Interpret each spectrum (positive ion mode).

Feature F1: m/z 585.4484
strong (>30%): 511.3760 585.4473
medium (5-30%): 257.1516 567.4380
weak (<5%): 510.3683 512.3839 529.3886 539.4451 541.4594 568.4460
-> Losses from the precursor: H2O to 567.4380. Tentative formulas, best first: C35H62NaO5+ (100% of fragment height). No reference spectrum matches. RT 7.4 min.

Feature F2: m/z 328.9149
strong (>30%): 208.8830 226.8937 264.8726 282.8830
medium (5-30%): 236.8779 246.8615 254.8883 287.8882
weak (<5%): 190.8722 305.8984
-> Reads as inorganic or metal-containing ion. (p = 0.80). RT 7.8 min.

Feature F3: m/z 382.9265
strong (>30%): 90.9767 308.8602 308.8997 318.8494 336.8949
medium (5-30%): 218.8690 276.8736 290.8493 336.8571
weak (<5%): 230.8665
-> Reads as inorganic or metal-containing ion. (p = 0.80). RT 7.7 min.

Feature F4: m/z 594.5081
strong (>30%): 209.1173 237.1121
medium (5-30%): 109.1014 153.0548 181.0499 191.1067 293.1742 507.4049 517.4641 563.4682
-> C36H68NO5+; most likely C36H64O5 as [M+NH4]+. No structure assigned. A better scan would help confirm this. (p = 0.88). RT 7.5 min.
Assigned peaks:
- m/z 109.1014 C8H13+
- m/z 153.0548 C8H9O3+
- m/z 181.0499 C9H9O4+
- m/z 191.1067 C12H15O2+
- m/z 209.1173 C12H17O3+
- m/z 237.1121 C13H17O4+
- m/z 293.1742 C17H25O4+
- m/z 507.4049 C31H55O5+ loss of C5H13N
- m/z 517.4641 C34H61O3+ loss of C2H7NO2
- m/z 563.4682 C35H63O5+ loss of CH5N

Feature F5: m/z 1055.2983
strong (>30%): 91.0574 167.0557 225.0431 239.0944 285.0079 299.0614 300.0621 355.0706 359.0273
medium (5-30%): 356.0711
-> Reads as siloxane background ion. (p = 0.95). RT 7.4 min.

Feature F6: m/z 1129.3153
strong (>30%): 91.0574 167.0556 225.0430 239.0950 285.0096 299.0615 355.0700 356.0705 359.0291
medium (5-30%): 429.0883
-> Reads as siloxane background ion. (p = 0.95). RT 7.4 min.

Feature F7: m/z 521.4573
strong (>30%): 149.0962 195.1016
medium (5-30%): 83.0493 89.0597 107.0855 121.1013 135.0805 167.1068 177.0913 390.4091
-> Best ion formula, uncertain: C33H61O4+. (p = 0.65). RT 7.7 min.
Assigned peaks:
- m/z 83.0493 C5H7O+
- m/z 107.0855 C8H11+
- m/z 121.1013 C9H13+
- m/z 135.0805 C9H11O+
- m/z 149.0962 C10H13O+
- m/z 167.1068 C10H15O2+
- m/z 177.0913 C11H13O2+
- m/z 195.1016 C11H15O3+

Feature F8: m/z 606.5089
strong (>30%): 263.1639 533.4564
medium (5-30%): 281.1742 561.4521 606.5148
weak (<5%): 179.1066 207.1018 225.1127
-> Best ion formula, uncertain: C37H68NO5+. (p = 0.80). RT 7.6 min.
Assigned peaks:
- m/z 179.1066 C11H15O2+
- m/z 207.1018 C12H15O3+
- m/z 263.1639 C16H23O3+
- m/z 281.1742 C16H25O4+
- m/z 533.4564 C34H61O4+ loss of C3H7NO
- m/z 561.4521 C35H61O5+ loss of C2H7N
- m/z 606.5148 C37H68NO5+ precursor

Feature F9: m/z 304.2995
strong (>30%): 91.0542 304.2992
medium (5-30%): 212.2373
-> [M]+ of C21H38N: Benzododecinium, CCCCCCCCCCCC[N+](C)(C)Cc1ccccc1, or an isomer much like it. Likely class: Benzene and substituted derivatives. (p = 0.96). RT 7.7 min.
Ranked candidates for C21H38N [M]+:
- Benzododecinium, CCCCCCCCCCCC[N+](C)(C)Cc1ccccc1, p=48%
- not listed, p=52%
Assigned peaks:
- m/z 91.0542 C7H7+
- m/z 212.2373 C14H30N+ loss of C7H8
- m/z 304.2992 C21H38N+ precursor

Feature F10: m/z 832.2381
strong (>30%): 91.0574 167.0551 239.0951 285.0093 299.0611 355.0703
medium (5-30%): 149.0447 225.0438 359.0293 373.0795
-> Reads as siloxane background ion. (p = 0.95). RT 7.6 min.

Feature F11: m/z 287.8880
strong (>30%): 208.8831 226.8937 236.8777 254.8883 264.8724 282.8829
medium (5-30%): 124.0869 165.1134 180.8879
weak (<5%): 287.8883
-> Reads as inorganic or metal-containing ion. (p = 0.80). RT 7.8 min.

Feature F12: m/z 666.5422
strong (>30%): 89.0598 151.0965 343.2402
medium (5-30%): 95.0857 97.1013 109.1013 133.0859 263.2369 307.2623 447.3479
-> Low-mass fragments fit 109.1013 C8H13+, 97.1013 C7H13+, 95.0857 C7H11+, 89.0598 C4H9O2+. Often a marker: 89.0598 (polyethylene glycol unit); isomers are possible. No confident formula. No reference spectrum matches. RT 7.4 min.

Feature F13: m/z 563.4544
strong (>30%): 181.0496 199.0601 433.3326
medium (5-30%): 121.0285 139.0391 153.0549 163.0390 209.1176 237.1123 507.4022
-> Low-mass fragments fit 153.0549 C8H9O3+. No confident formula. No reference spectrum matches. RT 7.4 min.

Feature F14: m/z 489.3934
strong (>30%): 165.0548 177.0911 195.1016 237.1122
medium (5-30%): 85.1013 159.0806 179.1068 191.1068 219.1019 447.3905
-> Low-mass fragments fit 85.1013 C6H13+. No confident formula. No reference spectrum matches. RT 7.4 min.

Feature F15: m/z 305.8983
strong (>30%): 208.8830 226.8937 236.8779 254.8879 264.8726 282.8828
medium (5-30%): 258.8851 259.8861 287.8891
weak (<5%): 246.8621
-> Reads as inorganic or metal-containing ion. (p = 0.80). RT 7.8 min.

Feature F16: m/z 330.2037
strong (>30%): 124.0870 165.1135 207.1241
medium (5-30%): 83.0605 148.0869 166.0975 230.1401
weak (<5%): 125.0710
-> Low-mass fragments fit 83.0605 C4H7N2+. Tentative formulas, best first: C16H24N7O+ (100% of fragment height). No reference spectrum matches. RT 7.7 min.

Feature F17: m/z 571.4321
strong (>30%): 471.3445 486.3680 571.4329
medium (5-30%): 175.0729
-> Best ion formula, uncertain: C34H60NaO5+. Another ion of the same compound would help confirm this. (p = 0.59). RT 7.6 min.
Assigned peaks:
- m/z 175.0729 C9H12NaO2+
- m/z 471.3445 C28H48NaO4+
- m/z 571.4329 C34H60NaO5+ precursor

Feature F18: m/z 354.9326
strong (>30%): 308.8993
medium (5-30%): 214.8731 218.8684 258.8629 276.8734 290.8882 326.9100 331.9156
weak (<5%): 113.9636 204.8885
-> Reads as inorganic or metal-containing ion. (p = 0.80). RT 7.7 min.

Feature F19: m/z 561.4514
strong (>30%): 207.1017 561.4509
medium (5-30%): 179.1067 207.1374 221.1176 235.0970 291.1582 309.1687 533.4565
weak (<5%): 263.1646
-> Best ion formula, uncertain: C33H62NaO5+. A better scan would help confirm this. (p = 0.60). RT 7.6 min.
Assigned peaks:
- m/z 179.1067 C11H15O2+
- m/z 207.1017 C12H15O3+
- m/z 207.1374 C13H19O2+
- m/z 221.1176 C13H17O3+
- m/z 263.1646 C16H23O3+
- m/z 309.1687 C15H26NaO5+
- m/z 533.4565 C32H62NaO4+ loss of CO
- m/z 561.4509 C33H62NaO5+ precursor

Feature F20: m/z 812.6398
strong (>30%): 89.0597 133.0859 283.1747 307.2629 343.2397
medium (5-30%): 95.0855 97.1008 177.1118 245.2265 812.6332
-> Low-mass fragments fit 97.1008 C7H13+, 95.0855 C7H11+, 89.0597 C4H9O2+. Often a marker: 89.0597 (polyethylene glycol unit); isomers are possible. No confident formula. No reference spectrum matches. RT 7.4 min.

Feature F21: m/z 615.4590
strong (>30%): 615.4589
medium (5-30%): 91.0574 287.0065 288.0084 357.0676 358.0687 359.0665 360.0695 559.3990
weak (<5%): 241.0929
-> Ion formula C36H64NaO6+; adduct and structure open. A better scan would help confirm this. RT 7.5 min.

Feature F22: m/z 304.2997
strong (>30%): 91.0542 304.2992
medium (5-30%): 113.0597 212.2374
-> Tentatively Benzododecinium, CCCCCCCCCCCC[N+](C)(C)Cc1ccccc1 or a related isomer (C21H38N, [M]+). Likely class: Benzene and substituted derivatives. (p = 0.66). RT 7.5 min.
Ranked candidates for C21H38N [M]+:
- Benzododecinium, CCCCCCCCCCCC[N+](C)(C)Cc1ccccc1, p=66%
- not listed, p=34%
Assigned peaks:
- m/z 91.0542 C7H7+
- m/z 212.2374 C14H30N+ loss of C7H8
- m/z 304.2992 C21H38N+ precursor

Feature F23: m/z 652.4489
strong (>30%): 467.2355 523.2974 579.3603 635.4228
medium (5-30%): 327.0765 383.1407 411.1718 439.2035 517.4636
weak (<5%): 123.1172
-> Losses from the precursor: NH3 to 635.4228. Tentative formulas, best first: C40H63NO4P+ (95% of fragment height). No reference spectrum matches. RT 7.4 min.

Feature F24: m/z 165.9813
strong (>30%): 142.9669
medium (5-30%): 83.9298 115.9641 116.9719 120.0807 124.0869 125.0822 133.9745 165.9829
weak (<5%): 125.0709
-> Reads as inorganic or metal-containing ion. (p = 0.80). RT 7.8 min.

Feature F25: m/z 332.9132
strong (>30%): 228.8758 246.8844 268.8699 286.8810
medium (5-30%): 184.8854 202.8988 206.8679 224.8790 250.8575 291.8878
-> Reads as inorganic or metal-containing ion. (p = 0.80). RT 7.8 min.

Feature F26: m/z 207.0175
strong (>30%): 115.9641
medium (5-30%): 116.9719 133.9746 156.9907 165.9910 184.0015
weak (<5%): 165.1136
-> Reads as inorganic or metal-containing ion. A better scan would help confirm this. (p = 0.78). RT 7.8 min.

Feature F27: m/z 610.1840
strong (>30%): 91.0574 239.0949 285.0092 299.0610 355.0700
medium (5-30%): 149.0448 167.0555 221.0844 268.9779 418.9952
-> Reads as siloxane background ion. (p = 0.95). RT 7.5 min.

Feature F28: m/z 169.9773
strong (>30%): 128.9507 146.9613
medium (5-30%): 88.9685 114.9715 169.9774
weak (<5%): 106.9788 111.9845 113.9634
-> Reads as inorganic or metal-containing ion. (p = 0.80). RT 7.8 min.

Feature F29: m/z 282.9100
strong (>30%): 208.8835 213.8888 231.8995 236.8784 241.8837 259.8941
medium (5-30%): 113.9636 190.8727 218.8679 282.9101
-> Reads as inorganic or metal-containing ion. (p = 0.80). RT 7.8 min.

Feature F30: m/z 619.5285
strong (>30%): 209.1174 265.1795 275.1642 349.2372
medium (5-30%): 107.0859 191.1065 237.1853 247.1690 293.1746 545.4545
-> Best ion formula, uncertain: C39H71O5+. Another ion of the same compound would help confirm this. (p = 0.89). RT 7.6 min.
Assigned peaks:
- m/z 107.0859 C8H11+
- m/z 191.1065 C12H15O2+
- m/z 209.1174 C12H17O3+
- m/z 237.1853 C15H25O2+
- m/z 247.1690 C16H23O2+
- m/z 265.1795 C16H25O3+
- m/z 275.1642 C17H23O3+
- m/z 293.1746 C17H25O4+
- m/z 349.2372 C21H33O4+
- m/z 545.4545 C35H61O4+ loss of C4H10O

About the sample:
Organism or sample type: Amycolatopsis
MS platform: Q-Exactive
Preparation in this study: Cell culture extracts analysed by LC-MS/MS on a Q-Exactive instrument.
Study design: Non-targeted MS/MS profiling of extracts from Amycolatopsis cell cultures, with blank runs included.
This injection: material: cell culture extract; method: Q-Exactive LC-MS/MS
Data set: Amycolatopsis Extracts
Repository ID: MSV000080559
